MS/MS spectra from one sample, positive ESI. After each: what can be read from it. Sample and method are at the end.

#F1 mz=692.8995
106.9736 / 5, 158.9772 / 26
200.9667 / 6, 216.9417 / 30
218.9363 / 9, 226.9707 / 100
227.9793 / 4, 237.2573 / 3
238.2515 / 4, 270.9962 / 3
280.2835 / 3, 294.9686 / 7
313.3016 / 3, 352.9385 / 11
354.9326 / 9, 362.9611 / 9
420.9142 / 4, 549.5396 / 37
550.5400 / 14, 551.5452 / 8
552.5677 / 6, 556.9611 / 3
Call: Reads as inorganic or metal-containing ion. Estimated probability 0.80. It comes off at 20.3 min.

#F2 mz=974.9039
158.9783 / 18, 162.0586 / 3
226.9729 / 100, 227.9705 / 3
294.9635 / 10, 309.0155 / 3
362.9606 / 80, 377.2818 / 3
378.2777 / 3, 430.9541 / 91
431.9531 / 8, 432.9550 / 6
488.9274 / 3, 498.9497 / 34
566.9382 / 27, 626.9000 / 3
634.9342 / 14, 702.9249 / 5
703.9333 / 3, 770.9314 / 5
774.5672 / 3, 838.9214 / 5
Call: Tentative composition C62H120NO6+. This scan alone may not settle the call. Much of the strong signal is not assigned to this ion. It comes off at 20.3 min.

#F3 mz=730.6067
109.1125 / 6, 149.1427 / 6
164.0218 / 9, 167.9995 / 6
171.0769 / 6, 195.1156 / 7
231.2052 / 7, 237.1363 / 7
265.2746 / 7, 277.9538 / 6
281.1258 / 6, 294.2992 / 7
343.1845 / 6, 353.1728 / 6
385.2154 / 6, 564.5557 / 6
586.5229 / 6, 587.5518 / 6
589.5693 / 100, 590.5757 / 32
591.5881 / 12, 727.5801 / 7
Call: Candidate ion formulas, none certain: C42H85NO6P+ (84% of fragment height). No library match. It comes off at 19.4 min.

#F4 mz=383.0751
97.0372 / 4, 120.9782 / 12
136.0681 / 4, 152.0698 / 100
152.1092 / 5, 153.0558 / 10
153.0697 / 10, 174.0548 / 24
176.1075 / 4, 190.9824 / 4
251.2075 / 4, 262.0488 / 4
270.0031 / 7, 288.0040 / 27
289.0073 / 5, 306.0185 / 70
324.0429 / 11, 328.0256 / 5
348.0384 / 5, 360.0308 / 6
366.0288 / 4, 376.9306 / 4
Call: Candidate ion formulas, none certain: C18H15ClF3N2O2+ (88% of fragment height); C17H15F3N2O3P+ (88% of fragment height). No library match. It comes off at 16.0 min.

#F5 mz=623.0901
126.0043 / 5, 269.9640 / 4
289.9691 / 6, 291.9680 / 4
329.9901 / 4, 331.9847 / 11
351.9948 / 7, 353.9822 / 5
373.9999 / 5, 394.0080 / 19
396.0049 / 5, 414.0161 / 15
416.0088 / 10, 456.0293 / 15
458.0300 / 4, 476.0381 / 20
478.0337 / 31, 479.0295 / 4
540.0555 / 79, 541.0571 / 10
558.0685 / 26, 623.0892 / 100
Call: Candidate ion formulas, none certain: C18H29N2O18P2+ (100% of fragment height). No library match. It comes off at 14.5 min.

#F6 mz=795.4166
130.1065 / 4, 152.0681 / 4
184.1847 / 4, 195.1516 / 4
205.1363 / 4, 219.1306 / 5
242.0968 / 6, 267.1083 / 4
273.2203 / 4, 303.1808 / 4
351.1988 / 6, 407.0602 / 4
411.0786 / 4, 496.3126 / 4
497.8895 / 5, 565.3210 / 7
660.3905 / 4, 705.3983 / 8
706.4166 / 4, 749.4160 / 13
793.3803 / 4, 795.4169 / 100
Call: Precursor loses CH2O2 to 749.4160. Formula: undetermined. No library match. It comes off at 19.2 min.

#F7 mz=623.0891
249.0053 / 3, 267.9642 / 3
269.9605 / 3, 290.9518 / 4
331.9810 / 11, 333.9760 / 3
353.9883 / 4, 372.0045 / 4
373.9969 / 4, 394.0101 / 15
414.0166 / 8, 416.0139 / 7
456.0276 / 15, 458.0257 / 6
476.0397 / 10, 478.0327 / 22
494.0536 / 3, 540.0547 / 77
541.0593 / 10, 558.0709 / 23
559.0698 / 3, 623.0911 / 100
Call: Candidate ion formulas, none certain: C18H29N2O18P2+ (100% of fragment height). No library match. It comes off at 20.5 min.

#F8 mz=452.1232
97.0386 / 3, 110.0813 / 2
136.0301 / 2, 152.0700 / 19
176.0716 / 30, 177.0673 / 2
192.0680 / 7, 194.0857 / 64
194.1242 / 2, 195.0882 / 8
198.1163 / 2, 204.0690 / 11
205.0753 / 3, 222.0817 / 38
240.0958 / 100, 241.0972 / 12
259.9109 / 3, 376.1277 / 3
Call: Formula: undetermined. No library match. It comes off at 15.6 min.

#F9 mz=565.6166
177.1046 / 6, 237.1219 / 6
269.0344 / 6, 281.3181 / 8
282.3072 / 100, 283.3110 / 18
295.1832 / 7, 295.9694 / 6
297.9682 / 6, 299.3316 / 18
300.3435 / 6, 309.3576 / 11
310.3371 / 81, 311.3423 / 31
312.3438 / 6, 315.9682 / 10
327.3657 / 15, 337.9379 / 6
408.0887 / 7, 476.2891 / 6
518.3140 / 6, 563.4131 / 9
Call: Formula: undetermined. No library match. It comes off at 19.7 min.

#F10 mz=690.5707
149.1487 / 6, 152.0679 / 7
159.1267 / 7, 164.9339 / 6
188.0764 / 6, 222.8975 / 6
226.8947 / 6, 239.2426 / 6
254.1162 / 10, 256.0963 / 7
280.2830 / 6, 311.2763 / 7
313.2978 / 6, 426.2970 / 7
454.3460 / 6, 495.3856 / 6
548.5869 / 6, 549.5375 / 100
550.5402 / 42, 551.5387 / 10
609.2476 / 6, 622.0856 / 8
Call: Candidate ion formulas, none certain: C42H76NO6+ (65% of fragment height). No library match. It comes off at 18.5 min.

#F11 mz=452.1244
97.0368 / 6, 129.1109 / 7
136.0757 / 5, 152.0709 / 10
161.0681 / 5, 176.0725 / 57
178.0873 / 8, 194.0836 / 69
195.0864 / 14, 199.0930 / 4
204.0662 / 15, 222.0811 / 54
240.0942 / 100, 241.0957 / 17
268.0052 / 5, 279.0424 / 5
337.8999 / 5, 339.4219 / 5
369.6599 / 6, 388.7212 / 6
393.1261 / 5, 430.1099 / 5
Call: Formula: undetermined. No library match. It comes off at 15.5 min.

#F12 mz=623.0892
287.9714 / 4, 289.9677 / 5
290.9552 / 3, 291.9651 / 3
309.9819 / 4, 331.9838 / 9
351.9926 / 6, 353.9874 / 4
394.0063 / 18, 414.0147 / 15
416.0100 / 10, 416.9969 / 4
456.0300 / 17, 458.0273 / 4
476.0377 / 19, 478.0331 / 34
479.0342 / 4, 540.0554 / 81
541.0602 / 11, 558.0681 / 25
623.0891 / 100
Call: Candidate ion formulas, none certain: C18H29N2O18P2+ (100% of fragment height). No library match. It comes off at 20.7 min.

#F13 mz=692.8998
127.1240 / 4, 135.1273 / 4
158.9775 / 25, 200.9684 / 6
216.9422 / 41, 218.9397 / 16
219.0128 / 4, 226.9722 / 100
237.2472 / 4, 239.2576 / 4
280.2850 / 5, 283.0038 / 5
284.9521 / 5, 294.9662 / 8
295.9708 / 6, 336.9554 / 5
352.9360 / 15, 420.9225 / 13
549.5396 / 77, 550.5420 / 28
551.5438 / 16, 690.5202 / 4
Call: Reads as inorganic or metal-containing ion. This scan alone may not settle the call. Estimated probability 0.76. It comes off at 20.4 min.

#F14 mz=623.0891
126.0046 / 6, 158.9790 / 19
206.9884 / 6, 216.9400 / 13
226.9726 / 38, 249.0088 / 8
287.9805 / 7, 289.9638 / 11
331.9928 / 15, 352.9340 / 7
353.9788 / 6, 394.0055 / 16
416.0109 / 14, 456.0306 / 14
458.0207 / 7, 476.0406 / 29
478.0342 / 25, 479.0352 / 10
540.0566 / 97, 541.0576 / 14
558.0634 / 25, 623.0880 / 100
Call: Candidate ion formulas, none certain: C18H29N2O18P2+ (100% of fragment height). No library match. It comes off at 20.4 min.

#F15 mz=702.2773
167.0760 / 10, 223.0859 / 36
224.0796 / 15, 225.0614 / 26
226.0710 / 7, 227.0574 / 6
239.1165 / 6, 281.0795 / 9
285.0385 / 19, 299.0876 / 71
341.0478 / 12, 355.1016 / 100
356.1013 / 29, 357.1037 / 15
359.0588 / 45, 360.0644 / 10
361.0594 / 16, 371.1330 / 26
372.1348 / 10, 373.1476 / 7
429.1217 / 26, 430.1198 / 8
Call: Reads as siloxane background ion. This scan alone may not settle the call. Estimated probability 0.81. It comes off at 12.8 min.

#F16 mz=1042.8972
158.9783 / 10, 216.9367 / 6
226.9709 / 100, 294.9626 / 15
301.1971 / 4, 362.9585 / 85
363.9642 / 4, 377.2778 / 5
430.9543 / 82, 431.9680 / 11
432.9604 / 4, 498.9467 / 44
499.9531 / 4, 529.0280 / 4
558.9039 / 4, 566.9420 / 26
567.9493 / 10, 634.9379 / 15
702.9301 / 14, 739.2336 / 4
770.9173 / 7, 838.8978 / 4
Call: Tentative composition C63H121NNaO8+. This ion alone may not settle the call. Much of the strong signal is not assigned to this ion. It comes off at 20.3 min.

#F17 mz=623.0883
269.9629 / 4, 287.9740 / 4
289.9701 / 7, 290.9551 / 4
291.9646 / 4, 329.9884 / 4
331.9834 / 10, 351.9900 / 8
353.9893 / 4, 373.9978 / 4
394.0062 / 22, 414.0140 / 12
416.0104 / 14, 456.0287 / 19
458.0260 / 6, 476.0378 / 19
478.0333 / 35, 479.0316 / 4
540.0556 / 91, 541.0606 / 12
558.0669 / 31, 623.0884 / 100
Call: Candidate ion formulas, none certain: C18H29N2O18P2+ (100% of fragment height). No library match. It comes off at 17.6 min.

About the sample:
Study organism: Colostethus panamansis
MS platform: maXis
Study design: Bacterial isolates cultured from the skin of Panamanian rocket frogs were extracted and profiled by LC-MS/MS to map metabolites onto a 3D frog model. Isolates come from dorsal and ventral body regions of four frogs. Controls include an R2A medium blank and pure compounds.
This injection: extract: ethyl acetate; setting: ventral skin; medium: R2A broth
Dataset: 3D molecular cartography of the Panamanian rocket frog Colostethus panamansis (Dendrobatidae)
